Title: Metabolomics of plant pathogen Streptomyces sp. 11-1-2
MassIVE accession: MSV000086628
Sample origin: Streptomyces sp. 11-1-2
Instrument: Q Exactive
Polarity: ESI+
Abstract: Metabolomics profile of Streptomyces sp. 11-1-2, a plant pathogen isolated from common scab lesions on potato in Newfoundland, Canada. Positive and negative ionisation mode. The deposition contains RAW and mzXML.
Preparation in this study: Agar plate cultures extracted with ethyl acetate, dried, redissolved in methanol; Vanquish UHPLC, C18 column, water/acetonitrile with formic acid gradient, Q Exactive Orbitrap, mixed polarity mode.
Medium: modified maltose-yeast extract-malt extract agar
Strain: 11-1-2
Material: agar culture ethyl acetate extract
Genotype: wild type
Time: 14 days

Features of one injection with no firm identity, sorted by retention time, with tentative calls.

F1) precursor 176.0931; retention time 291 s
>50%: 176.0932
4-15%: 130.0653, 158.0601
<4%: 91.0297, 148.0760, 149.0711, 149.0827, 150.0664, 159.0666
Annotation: Precursor loses HCN to 149.0827. Small ions: 159.0666 C8H7N4+, 149.0827 C7H9N4+, 130.0653 C9H8N+, 91.0297 C5H3N2+. Possible markers: 130.0653 (indole methylene).

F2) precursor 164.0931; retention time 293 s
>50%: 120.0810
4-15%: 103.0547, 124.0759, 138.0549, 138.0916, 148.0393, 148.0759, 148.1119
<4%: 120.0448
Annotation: Small ions: 124.0759 C7H10NO+, 120.0810 C8H10N+, 103.0547 C8H7+. Possible markers: 120.0810 (phenylalanine immonium).

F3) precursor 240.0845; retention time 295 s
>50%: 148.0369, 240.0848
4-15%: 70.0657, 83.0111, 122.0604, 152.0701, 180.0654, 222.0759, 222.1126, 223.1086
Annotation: Tentative formulas, best first: C9H15NNaO5+ (score 0.26, explains 41%). Small ions: 70.0657 C4H8N+. Possible markers: 70.0657 (proline immonium).

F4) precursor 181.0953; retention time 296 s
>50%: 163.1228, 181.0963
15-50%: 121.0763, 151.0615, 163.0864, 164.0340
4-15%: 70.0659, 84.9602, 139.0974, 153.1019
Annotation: Precursor loses CO to 153.1019. Small ions: 151.0615 C6H7N4O+.

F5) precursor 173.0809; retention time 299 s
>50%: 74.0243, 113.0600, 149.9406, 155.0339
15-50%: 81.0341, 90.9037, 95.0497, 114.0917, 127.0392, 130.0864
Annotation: Precursor loses C2H6O to 127.0392, C2H4O2 to 113.0600. Small ions: 127.0392 C6H7O3+, 113.0600 C6H9O2+, 95.0497 C6H7O+, 81.0341 C5H5O+.

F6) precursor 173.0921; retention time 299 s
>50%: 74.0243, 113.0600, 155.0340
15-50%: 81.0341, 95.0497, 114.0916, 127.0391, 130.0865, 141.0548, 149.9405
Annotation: C7H13N2O3+; most likely C7H12N2O3 as [M+H]+. No structure assigned. Confidence 0.84.
Peaks:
- m/z 74.0243 C2H4NO2+
- m/z 81.0341 C5H5O+
- m/z 95.0497 C6H7O+
- m/z 113.0600 C6H9O2+
- m/z 114.0916 C6H12NO+
- m/z 127.0391 C6H7O3+
- m/z 130.0865 C6H12NO2+

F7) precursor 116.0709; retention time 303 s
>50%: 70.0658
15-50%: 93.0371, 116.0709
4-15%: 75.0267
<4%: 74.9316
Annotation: Likely Proline, O=C(O)C1CCCN1 (C5H9NO2, [M+H]+). Confidence 0.70.
Structure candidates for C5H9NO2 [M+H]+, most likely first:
- Proline, O=C(O)C1CCCN1, p=70%
- other, p=30%
Peaks:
- m/z 70.0658 C4H8N+ pyrrolinium (proline/pyrrolidine immonium)
- m/z 116.0709 precursor

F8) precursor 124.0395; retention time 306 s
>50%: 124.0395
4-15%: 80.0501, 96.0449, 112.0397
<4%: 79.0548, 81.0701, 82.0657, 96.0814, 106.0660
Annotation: C6H6NO2+; most likely C6H5NO2 as [M+H]+. No structure assigned. Confidence 0.79.
Peaks:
- m/z 80.0501 C5H6N+
- m/z 96.0449 C5H6NO+
- m/z 124.0395 precursor

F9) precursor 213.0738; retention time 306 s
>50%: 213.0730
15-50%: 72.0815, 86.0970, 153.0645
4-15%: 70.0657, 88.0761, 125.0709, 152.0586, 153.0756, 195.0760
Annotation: Small ions: 70.0657 C4H8N+. Possible markers: 70.0657 (proline immonium).

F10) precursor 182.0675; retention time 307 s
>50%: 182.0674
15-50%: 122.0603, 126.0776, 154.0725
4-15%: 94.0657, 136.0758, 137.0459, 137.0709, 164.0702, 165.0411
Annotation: C6H8N5O2+; most likely C6H7N5O2 as [M+H]+. No structure assigned.

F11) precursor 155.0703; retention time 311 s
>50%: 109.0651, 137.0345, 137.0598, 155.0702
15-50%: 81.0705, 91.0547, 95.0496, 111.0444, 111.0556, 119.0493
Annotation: Precursor loses H2O to 137.0598, CH2O2 to 109.0651, CH2O2 + H2O to 91.0547, C2H2O3 to 81.0705. Small ions: 111.0556 C5H7N2O+, 111.0444 C6H7O2+, 109.0651 C7H9O+, 95.0496 C6H7O+, 91.0547 C7H7+, 81.0705 C6H9+. Possible markers: 91.0547 (benzyl or tropylium).

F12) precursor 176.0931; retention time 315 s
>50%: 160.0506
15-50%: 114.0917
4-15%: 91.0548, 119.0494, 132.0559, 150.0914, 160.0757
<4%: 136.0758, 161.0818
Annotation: Small ions: 132.0559 C7H6N3+, 114.0917 C6H12NO+.

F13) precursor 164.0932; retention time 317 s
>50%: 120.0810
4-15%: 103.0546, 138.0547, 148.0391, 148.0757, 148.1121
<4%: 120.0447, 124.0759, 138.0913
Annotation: Small ions: 120.0810 C8H10N+, 103.0546 C8H7+. Possible markers: 120.0810 (phenylalanine immonium).

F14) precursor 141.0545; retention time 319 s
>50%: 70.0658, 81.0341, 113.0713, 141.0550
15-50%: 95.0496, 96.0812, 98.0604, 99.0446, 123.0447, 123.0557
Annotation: Precursor loses H2O to 123.0447, C2H2O to 99.0446, CH2O2 to 95.0496, C2H4O2 to 81.0341. Small ions: 123.0447 C7H7O2+, 99.0446 C5H7O2+, 95.0496 C6H7O+, 81.0341 C5H5O+.

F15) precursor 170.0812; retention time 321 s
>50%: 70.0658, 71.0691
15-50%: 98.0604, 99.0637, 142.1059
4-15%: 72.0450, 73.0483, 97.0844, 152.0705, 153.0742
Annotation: The ion is C8H12NO3+.
